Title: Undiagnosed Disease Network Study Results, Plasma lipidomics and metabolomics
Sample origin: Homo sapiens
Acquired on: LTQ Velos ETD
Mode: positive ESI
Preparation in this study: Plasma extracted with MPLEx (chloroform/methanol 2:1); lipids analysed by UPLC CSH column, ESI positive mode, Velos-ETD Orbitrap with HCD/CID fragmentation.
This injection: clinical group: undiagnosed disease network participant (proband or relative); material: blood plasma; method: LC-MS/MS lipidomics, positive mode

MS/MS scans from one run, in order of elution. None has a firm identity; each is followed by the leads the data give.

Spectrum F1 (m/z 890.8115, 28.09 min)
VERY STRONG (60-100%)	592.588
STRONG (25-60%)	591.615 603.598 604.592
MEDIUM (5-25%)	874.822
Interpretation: Ion formula C56H108NO6+; adduct and structure open. This scan alone may not settle the call.

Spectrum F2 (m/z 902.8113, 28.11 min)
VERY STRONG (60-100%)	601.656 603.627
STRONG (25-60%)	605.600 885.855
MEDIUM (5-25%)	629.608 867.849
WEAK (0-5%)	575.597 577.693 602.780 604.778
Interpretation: Ion formula C57H108NO6+; adduct and structure open. This scan alone may not settle the call.

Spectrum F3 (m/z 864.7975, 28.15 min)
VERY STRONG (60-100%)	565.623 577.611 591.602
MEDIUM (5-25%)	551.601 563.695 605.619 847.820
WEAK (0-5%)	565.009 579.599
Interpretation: Ion formula C54H106NO6+; adduct and structure open. This scan alone may not settle the call.

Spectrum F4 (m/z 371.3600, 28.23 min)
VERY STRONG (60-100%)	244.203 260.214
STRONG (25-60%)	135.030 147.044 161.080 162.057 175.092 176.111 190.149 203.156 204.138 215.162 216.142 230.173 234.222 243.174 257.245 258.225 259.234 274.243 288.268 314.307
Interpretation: Small ions: 161.080 C7H13O4+, 135.030 C5H3N4O+.

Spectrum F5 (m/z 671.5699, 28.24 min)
VERY STRONG (60-100%)	303.229 [C18H32NaO2+] 671.573 [C45H76NaO2+ precursor]
MEDIUM (5-25%)	147.117 [C11H15+] 161.132 [C12H17+] 304.232 369.351 [C27H45+]
WEAK (0-5%)	95.085 109.101 135.117 [C10H15+] 149.132 175.148 243.210 370.354
Interpretation: Tentatively the lipid CE 18:2 (C45H76O2, [M+Na]+). Estimated probability 0.57.

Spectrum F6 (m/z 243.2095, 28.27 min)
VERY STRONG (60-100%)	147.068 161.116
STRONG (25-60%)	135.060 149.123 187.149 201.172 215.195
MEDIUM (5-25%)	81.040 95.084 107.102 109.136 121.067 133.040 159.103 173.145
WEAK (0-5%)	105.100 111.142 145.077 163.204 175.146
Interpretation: Ion formula C18H27+; adduct and structure open. This scan alone may not settle the call. Some main peaks are unassigned, so the spectrum may be mixed.

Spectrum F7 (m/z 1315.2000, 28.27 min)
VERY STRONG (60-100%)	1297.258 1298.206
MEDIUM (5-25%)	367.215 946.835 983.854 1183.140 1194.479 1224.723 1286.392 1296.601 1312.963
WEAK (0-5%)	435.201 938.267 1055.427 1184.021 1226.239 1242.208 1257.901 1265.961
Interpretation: Best ion formula, uncertain: C90H156NO4+. Another ion of the same compound would help confirm this.

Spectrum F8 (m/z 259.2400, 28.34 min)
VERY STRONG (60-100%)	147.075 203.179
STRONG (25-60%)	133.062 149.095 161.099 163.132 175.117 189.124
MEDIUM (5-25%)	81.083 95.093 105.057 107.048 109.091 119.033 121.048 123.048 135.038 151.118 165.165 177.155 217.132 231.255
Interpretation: Best ion formula, uncertain: C19H31+. This scan alone may not settle the call. Some main peaks are unassigned, so the spectrum may be mixed.

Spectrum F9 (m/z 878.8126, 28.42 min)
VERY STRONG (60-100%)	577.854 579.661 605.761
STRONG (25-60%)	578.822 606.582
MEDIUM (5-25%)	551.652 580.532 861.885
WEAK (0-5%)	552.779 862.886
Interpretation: Best ion formula, uncertain: C55H108NO6+.

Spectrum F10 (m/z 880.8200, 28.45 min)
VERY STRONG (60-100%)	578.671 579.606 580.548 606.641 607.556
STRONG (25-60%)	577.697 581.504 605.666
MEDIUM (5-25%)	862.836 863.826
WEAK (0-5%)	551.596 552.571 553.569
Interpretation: Best ion formula, uncertain: C55H108NO6+. What was isolated is the M+2 isotope of that ion.

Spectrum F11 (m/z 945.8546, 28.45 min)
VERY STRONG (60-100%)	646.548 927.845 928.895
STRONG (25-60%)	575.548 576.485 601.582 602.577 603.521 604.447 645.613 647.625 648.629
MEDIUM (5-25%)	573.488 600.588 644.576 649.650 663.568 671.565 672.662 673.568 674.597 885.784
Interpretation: Best ion formula, uncertain: C59H113N2O6+. Another ion of the same compound would help confirm this.

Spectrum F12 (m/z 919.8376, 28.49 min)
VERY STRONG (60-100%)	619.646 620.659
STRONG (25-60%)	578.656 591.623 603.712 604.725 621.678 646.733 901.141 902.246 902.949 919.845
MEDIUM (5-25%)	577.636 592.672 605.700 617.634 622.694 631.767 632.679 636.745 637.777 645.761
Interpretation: Best ion formula, uncertain: C57H111N2O6+. Another ion of the same compound would help confirm this.

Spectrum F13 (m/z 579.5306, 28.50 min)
VERY STRONG (60-100%)	579.533 [C37H71O4+ precursor]
STRONG (25-60%)	95.085 [C7H11+] 109.101 [C8H13+]
MEDIUM (5-25%)	97.101 [C7H13+] 111.117 [C8H15+] 123.117 [C9H15+] 137.132 [C10H17+] 239.237 [C16H31O+] 267.268 [C18H35O+]
WEAK (0-5%)	96.088 98.104 110.104 121.101 124.120 125.132 [C9H17+] 135.117 151.148 [C11H19+] 165.163 [C12H21+] 179.179 221.226 [C16H29+] 240.240 249.258 [C18H33+]
Interpretation: Best ion formula, uncertain: C37H71O4+.

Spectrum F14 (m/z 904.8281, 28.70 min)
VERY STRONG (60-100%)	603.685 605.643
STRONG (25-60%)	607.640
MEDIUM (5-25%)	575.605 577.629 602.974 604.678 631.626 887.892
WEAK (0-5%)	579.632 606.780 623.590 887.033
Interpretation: Best ion formula, uncertain: C57H110NO6+.

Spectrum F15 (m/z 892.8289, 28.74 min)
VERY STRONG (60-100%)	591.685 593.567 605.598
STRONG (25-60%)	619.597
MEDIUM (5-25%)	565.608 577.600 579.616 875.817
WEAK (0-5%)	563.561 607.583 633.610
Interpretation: Best ion formula, uncertain: C56H110NO6+. This scan alone may not settle the call.
